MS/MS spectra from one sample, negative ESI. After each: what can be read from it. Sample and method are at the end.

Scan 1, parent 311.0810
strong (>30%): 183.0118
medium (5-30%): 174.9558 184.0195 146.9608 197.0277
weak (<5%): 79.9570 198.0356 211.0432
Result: Formula candidates: C11H19O8S- (68% of fragment height). The spectrum may be mixed. Retention 9.1 min. CE 35.

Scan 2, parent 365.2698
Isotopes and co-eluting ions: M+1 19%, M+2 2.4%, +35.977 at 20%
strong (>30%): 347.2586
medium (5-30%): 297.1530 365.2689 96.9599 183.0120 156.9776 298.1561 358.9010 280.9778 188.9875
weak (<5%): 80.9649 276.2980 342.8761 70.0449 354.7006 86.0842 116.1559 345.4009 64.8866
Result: Neutral losses: H2O to 347.2586. Formula candidates: C22H37O4- (20% of fragment height). Top candidate: [M-H]- of C22H38O4. Retention 10.2 min. CE 35.

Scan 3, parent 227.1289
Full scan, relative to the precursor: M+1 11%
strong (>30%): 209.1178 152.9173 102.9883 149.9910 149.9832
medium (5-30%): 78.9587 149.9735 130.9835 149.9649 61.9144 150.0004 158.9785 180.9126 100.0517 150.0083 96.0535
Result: Ion formula C12H19O4-; adduct and structure open. Much of the strong signal is not assigned to this ion. Retention 8.5 min. CE 35.

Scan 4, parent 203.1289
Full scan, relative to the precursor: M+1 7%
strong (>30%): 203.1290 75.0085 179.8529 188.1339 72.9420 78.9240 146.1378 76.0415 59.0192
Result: Ion formula probably C10H19O4-. Much of the strong signal is not assigned to this ion. Retention 9.2 min. CE 35.

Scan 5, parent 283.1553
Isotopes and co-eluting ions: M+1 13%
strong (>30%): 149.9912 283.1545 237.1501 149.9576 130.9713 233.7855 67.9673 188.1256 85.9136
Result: Ion formula probably C15H23O5-. Much of the strong signal is not assigned to this ion. Retention 9.0 min. CE 35.

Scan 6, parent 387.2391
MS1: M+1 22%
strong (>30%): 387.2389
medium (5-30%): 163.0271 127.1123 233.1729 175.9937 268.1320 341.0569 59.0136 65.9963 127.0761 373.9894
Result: Ion formula probably C20H35O7-. Another ion of the same compound would help confirm this. Retention 8.9 min. CE 35.

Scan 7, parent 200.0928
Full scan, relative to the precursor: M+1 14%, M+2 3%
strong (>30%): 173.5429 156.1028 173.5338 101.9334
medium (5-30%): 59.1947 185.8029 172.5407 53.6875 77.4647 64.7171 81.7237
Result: Ion C9H14NO4-, likely [M-H]- of C9H15NO4; structure open. Much of the strong signal is not assigned to this ion. Retention 8.4 min. CE 35.

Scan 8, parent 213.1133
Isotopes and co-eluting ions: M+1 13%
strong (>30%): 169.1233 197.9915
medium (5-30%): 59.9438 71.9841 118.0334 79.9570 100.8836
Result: Ion formula probably C11H17O4-. Much of the strong signal is not assigned to this ion. Retention 9.0 min. CE 35.

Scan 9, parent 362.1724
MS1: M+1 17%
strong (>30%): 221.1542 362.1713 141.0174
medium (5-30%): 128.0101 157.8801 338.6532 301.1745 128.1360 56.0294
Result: Formula candidates: C18H24N3O5- (50% of fragment height). Top candidate: [M-H]- of C18H25N3O5. If C18H24N3O5-: fragment formulas: 221.1542 C14H21O2-, 128.0101 C3H2N3O3-. Retention 9.2 min. CE 35.

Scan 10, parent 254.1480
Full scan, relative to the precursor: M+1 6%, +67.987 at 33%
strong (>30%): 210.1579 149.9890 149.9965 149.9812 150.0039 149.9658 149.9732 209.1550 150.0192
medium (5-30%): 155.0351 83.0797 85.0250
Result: Ion formula probably C14H21O4-. What was isolated is the M+1 isotope of that ion. Retention 9.4 min. CE 35.

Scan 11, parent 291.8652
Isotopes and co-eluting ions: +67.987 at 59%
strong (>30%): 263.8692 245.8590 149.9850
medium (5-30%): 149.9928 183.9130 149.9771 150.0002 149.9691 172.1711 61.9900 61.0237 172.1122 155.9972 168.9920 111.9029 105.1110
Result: Likely inorganic or metal-containing ion. Retention 13.8 min. CE 35.

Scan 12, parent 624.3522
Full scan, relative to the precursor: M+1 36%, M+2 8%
strong (>30%): 462.2987 [C23H45NO6P-] 78.9587 [O3P-] 196.0377 [C5H11NO5P-] 140.0114 [C2H7NO4P-]
medium (5-30%): 265.2532 [C18H33O-] 624.3511 [C29H55NO11P- (precursor)] 152.9956 [C3H6O5P-] 401.2463 [C21H38O5P-] 149.9911 149.9831
weak (<5%): 149.9999 149.9656 419.2560 150.0090
Result: Ion formula probably C29H55NO11P-. Another ion of the same compound would help confirm this. Retention 11.5 min. CE 35.

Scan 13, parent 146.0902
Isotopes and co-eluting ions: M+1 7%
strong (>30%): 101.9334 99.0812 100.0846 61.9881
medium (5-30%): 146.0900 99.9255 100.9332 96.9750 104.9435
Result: Neutral losses: CH2O2 to 100.0846. Retention 8.5 min. CE 35.

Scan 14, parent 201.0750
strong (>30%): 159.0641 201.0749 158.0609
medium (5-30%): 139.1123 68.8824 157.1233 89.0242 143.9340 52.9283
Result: Neutral losses: C2H2O to 159.0641. Retention 9.1 min. CE 35.

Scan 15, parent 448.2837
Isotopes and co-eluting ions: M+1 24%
strong (>30%): 78.9588 [O3P-] 448.2834 [C22H43NO6P- (precursor)] 196.0375 [C5H11NO5P-]
medium (5-30%): 140.0115 [C2H7NO4P-] 281.2484 [C18H33O2-] 251.2383 [C17H31O-] 280.2360 152.9957 [C3H6O5P-]
weak (<5%): 99.9504 171.9815 58.9134 50.9006 373.2303
Result: Tentatively the lipid LPE O-17:2 (C22H44NO6P, [M-H]-). Retention 11.4 min. CE 35.

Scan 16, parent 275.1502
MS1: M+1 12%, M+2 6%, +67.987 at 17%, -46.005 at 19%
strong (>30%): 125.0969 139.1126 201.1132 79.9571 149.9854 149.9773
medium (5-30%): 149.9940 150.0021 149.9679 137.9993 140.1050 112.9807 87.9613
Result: Ion formula C13H23O6-; adduct and structure open. Much of the strong signal is not assigned to this ion. Retention 8.6 min. CE 35.

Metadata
Organism or sample type: Homo sapiens
Instrument: Thermo Fusion Tribrid Orbitrap
Study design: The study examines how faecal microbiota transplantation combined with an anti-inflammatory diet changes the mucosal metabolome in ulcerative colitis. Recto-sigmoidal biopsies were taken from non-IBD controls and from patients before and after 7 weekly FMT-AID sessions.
Sample metadata: treatment: none (non-IBD control); material: colon biopsy; clinical group: non-IBD control; factor: Control; sample source: Biopsy
Dataset: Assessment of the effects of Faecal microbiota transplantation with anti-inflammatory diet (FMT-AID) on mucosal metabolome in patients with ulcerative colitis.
